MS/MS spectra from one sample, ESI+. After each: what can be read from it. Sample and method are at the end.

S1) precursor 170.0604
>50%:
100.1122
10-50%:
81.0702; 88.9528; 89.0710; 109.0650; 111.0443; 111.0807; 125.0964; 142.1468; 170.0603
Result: Tentative composition C11H8NO+. May be an in-source fragment. Much of the strong signal is not assigned to this ion. RT 2.9 min.

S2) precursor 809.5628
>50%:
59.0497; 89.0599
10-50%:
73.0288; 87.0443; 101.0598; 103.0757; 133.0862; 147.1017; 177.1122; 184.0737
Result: Small ions: 147.1017 C7H15O3+, 133.0862 C6H13O3+, 103.0757 C5H11O2+, 101.0598 C5H9O2+, 89.0599 C4H9O2+, 87.0443 C4H7O2+, 73.0288 C3H5O2+, 59.0497 C3H7O+. Often a marker: 133.0862 (polyethylene glycol unit), 89.0599 (polyethylene glycol unit); isomers are possible. RT 6.8 min.

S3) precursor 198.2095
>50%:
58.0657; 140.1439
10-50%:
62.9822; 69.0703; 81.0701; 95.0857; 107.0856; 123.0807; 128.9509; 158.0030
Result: Small ions: 140.1439 C9H18N+. RT 3.0 min.

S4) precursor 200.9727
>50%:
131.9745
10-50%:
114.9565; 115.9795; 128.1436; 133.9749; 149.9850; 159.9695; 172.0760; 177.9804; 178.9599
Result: Likely inorganic or metal-containing ion. Estimated probability 0.65. RT 8.2 min.

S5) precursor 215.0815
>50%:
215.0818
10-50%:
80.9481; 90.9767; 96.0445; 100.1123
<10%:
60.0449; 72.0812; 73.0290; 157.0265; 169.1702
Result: Small ions: 96.0445 C5H6NO+, 73.0290 C3H5O2+, 72.0812 C4H10N+, 60.0449 C2H6NO+. RT 8.2 min.

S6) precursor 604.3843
>50%:
177.1276 [C12H17O+ (piece *Cc1cc(C)c(O)c(C(C)(C)C)c1)]; 207.1017 [C12H15O3+]; 263.1643 [C16H23O3+ (piece *CCOC(=O)CCc1cc(C)c(O)c(C(C)(C)C)c1)]
10-50%:
87.0442 [C4H7O2+]; 121.0651 [C8H9O+]; 163.0756 [C10H11O2+]
<10%:
95.1332; 178.1308; 208.1049; 596.9495
Result: Likely Cc1cc(CCC(=O)OCCOCCOCCOC(=O)CCc2cc(C)c(O)c(C(C)(C)C)c2)cc(C(C)(C)C)c1O (C34H50O8, [M+NH4]+). Likely class: Benzene and substituted derivatives. Estimated probability 0.82. RT 6.0 min.
Structure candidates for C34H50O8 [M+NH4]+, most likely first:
  0.82 Cc1cc(CCC(=O)OCCOCCOCCOC(=O)CCc2cc(C)c(O)c(C(C)(C)C)c2)cc(C(C)(C)C)c1O
  0.18 something else

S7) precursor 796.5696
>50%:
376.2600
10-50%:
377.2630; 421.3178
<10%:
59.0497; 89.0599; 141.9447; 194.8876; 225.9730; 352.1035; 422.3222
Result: Small ions: 89.0599 C4H9O2+, 59.0497 C3H7O+. RT 4.5 min.

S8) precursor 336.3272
>50%:
67.0547 [C5H7+]; 69.0703 [C5H9+]; 81.0701 [C6H9+]; 83.0857 [C6H11+]; 89.0598; 95.0857 [C7H11+]; 97.1013 [C7H13+]; 109.1013 [C8H13+]; 151.0967; 319.2999 [C22H39O+ (NH3 lost)]
Result: Tentative composition C22H42NO+. This spectrum alone may not be enough to confirm it. Estimated probability 0.65. RT 6.0 min.

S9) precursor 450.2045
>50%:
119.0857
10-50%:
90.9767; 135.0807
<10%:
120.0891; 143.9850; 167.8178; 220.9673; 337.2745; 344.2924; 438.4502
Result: Small ions: 135.0807 C9H11O+, 119.0857 C9H11+. RT 5.5 min.

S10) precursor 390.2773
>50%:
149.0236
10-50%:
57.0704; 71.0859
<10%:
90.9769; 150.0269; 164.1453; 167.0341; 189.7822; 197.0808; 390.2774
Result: Candidate ion formulas, none certain: C20H41NO4P+, score 0.57. Top candidate: [M+H]+ of C20H40NO4P. If C20H41NO4P+: peaks explained: 71.0859 C5H11+, 57.0704 C4H9+. RT 6.2 min.

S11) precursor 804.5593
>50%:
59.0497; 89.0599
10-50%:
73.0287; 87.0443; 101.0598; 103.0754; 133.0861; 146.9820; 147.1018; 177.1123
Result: Small ions: 147.1018 C7H15O3+, 133.0861 C6H13O3+, 103.0754 C5H11O2+, 101.0598 C5H9O2+, 89.0599 C4H9O2+, 87.0443 C4H7O2+, 73.0287 C3H5O2+, 59.0497 C3H7O+. Often a marker: 133.0861 (polyethylene glycol unit), 89.0599 (polyethylene glycol unit); isomers are possible. RT 8.2 min.

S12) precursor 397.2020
>50%:
119.0858 [C9H11+]
10-50%:
135.0807 [C9H11O+]; 199.0732
<10%:
57.0704 [C4H9+]; 120.0890; 123.1104; 152.1738; 165.0817; 249.9297; 387.3811
Result: The ion is C24H29O5+. A better scan would help confirm this. Estimated probability 0.94. RT 5.5 min.
Structure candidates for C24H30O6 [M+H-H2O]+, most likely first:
  0.17 Dimethyldibenzylidene sorbitol, Cc1ccc(C2OC3COC(c4ccc(C)c(C)c4)OC3C(C(O)CO)O2)cc1C
  0.06 Cc1ccc(C)c(C2OC3COC(c4cc(C)ccc4C)OC3C(C(O)CO)O2)c1
  0.77 something else

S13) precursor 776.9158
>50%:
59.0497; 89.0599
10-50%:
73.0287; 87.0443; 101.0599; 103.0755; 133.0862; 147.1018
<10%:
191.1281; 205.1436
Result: Small ions: 147.1018 C7H15O3+, 133.0862 C6H13O3+, 103.0755 C5H11O2+, 101.0599 C5H9O2+, 89.0599 C4H9O2+, 87.0443 C4H7O2+, 73.0287 C3H5O2+, 59.0497 C3H7O+. Often a marker: 133.0862 (polyethylene glycol unit), 89.0599 (polyethylene glycol unit); isomers are possible. RT 7.0 min.

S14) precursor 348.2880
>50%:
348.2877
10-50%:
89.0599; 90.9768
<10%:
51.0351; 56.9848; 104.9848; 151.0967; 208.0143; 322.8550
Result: Small ions: 89.0599 C4H9O2+. Often a marker: 89.0599 (polyethylene glycol unit); isomers are possible. RT 5.5 min.

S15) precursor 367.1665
>50%:
177.0549 [C10H9O3+]
10-50%:
90.9768; 145.0287 [C9H5O2+]; 178.0582
<10%:
52.9697; 116.8359; 147.0445 [C9H7O2+]; 198.1450; 270.3102
Result: [M+H]+ of C21H22N2O4; best candidate, uncertain: COc1ccc2[nH]cc(CCNC(=O)C=Cc3ccc(O)c(OC)c3)c2c1. Estimated probability 0.54. RT 3.7 min.
Structure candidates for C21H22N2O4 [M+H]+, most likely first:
  0.54 COc1ccc2[nH]cc(CCNC(=O)C=Cc3ccc(O)c(OC)c3)c2c1
  0.46 something else

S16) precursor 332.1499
>50%:
149.0600 [C9H9O2+]
10-50%:
105.0337 [C7H5O+]; 150.0634
<10%:
80.9481; 89.0598; 90.9769; 97.0648; 128.9538; 151.0969; 167.9936
Result: Likely Diethylene glycol dibenzoate, O=C(OCCOCCOC(=O)c1ccccc1)c1ccccc1 or a close isomer (C18H18O5, [M+NH4]+). Likely class: Benzene and substituted derivatives. Estimated probability 0.88. RT 7.1 min.
Structure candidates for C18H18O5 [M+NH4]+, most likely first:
  0.48 Diethylene glycol dibenzoate, O=C(OCCOCCOC(=O)c1ccccc1)c1ccccc1
  0.52 something else

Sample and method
Organism or sample type: Mus musculus
MS platform: Q Exactive
Study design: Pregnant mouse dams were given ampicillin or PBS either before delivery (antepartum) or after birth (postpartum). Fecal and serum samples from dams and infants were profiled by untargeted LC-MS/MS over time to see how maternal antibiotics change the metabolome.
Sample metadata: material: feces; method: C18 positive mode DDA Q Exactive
Data set: Maternal Infant Mouse Antibiotics
MassIVE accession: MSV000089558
